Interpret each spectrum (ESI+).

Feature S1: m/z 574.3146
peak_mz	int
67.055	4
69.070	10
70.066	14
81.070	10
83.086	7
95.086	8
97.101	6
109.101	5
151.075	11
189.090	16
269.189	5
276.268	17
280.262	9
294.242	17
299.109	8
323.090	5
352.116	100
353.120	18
Small ions: 109.101 C8H13+, 97.101 C7H13+, 95.086 C7H11+. Eluted at 62.9 min.

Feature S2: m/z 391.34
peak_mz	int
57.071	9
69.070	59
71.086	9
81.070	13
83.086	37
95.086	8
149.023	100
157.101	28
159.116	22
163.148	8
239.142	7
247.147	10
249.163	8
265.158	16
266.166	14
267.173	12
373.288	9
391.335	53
Small ions: 163.148 C12H19+, 159.116 C12H15+, 157.101 C12H13+, 95.086 C7H11+. Eluted at 62.9 min.

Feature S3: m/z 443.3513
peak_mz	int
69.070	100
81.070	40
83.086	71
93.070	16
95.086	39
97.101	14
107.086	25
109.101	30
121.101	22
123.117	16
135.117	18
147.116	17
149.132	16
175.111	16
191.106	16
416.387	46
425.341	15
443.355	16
Small ions: 149.132 C11H17+, 147.116 C11H15+, 135.117 C10H15+, 123.117 C9H15+, 109.101 C8H13+, 107.086 C8H11+, 97.101 C7H13+, 95.086 C7H11+, 93.070 C7H9+. Eluted at 62.9 min.

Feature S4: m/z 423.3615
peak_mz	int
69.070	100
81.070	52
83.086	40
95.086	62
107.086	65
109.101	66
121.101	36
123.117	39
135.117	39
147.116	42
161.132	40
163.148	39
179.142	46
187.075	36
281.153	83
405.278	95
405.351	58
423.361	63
Small ions: 163.148 C12H19+, 161.132 C12H17+, 147.116 C11H15+, 135.117 C10H15+, 123.117 C9H15+, 109.101 C8H13+, 107.086 C8H11+, 95.086 C7H11+. Eluted at 62.9 min.

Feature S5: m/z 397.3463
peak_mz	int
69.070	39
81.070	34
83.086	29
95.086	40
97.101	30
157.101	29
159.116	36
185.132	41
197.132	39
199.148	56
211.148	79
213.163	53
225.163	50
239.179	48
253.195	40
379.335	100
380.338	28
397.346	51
Small ions: 159.116 C12H15+, 157.101 C12H13+, 97.101 C7H13+, 95.086 C7H11+. Eluted at 63.0 min.

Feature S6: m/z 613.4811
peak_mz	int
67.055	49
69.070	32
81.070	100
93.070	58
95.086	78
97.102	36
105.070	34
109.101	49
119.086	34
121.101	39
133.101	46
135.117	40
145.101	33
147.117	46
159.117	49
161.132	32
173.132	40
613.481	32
Small ions: 173.132 C13H17+, 161.132 C12H17+, 159.117 C12H15+, 147.117 C11H15+, 145.101 C11H13+, 135.117 C10H15+, 133.101 C10H13+, 119.086 C9H11+, 109.101 C8H13+, 105.070 C8H9+, 97.102 C7H13+, 95.086 C7H11+, 93.070 C7H9+. Eluted at 63.0 min.

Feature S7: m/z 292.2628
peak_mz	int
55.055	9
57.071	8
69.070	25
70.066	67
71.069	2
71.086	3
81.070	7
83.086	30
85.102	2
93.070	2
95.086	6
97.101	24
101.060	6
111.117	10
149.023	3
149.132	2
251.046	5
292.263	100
Small ions: 111.117 C8H15+, 97.101 C7H13+, 95.086 C7H11+. Eluted at 63.0 min.

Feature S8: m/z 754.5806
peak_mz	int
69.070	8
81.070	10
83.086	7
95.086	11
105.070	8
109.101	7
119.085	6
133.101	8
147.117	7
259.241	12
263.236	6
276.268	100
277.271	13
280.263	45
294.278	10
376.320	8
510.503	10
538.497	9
Small ions: 147.117 C11H15+, 133.101 C10H13+, 119.085 C9H11+, 109.101 C8H13+, 105.070 C8H9+, 95.086 C7H11+. Eluted at 63.0 min.

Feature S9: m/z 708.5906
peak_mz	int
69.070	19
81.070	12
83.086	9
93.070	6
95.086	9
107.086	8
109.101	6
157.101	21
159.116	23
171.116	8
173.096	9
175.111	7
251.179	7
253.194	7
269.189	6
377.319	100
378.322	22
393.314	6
Small ions: 171.116 C13H15+, 159.116 C12H15+, 157.101 C12H13+, 109.101 C8H13+, 107.086 C8H11+, 95.086 C7H11+, 93.070 C7H9+. Eluted at 63.0 min.

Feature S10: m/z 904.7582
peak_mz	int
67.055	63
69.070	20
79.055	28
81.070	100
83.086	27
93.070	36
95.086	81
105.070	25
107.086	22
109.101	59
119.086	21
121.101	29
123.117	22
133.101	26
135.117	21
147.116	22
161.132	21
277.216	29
Small ions: 161.132 C12H17+, 147.116 C11H15+, 135.117 C10H15+, 133.101 C10H13+, 123.117 C9H15+, 119.086 C9H11+, 109.101 C8H13+, 107.086 C8H11+, 105.070 C8H9+, 95.086 C7H11+, 93.070 C7H9+. Eluted at 63.0 min.

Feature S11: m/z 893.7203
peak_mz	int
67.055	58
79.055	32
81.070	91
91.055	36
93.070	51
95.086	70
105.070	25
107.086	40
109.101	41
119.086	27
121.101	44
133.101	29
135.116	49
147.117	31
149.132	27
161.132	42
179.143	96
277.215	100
Small ions: 161.132 C12H17+, 149.132 C11H17+, 147.117 C11H15+, 135.116 C10H15+, 133.101 C10H13+, 119.086 C9H11+, 109.101 C8H13+, 107.086 C8H11+, 105.070 C8H9+, 95.086 C7H11+, 93.070 C7H9+, 91.055 C7H7+. Commonly read as 91.055 (benzyl or tropylium), though other structures fit. Eluted at 63.0 min.

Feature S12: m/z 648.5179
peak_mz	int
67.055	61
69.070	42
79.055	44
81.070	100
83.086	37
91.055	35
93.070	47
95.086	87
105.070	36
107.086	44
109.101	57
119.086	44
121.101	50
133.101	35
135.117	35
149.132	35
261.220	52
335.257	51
Small ions: 149.132 C11H17+, 135.117 C10H15+, 133.101 C10H13+, 119.086 C9H11+, 109.101 C8H13+, 107.086 C8H11+, 105.070 C8H9+, 95.086 C7H11+, 93.070 C7H9+, 91.055 C7H7+. Commonly read as 91.055 (benzyl or tropylium), though other structures fit. Eluted at 63.0 min.

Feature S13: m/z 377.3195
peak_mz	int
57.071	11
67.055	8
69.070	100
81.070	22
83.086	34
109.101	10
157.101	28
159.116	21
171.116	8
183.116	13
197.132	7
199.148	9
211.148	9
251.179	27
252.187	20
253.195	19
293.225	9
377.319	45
Small ions: 171.116 C13H15+, 159.116 C12H15+, 157.101 C12H13+, 109.101 C8H13+. Eluted at 63.1 min.

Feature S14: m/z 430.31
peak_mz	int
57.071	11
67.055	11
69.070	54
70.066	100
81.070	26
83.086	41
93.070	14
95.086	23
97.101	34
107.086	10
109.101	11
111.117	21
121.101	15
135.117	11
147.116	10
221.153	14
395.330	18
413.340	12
Small ions: 147.116 C11H15+, 135.117 C10H15+, 111.117 C8H15+, 109.101 C8H13+, 107.086 C8H11+, 97.101 C7H13+, 95.086 C7H11+. Eluted at 63.1 min.

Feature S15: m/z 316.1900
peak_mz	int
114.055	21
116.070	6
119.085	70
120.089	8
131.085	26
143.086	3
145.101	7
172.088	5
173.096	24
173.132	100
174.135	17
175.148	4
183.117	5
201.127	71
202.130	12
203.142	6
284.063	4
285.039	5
Small ions: 173.132 C13H17+, 145.101 C11H13+, 131.085 C10H11+, 119.085 C9H11+, 116.070 C5H10NO2+, 114.055 C5H8NO2+. Eluted at 63.1 min.

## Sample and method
Species: Aspergillus wentii
Mass spectrometer: Q Exactive
Project: FAC-MS A terreus
Tags: FAC-MS
Accession: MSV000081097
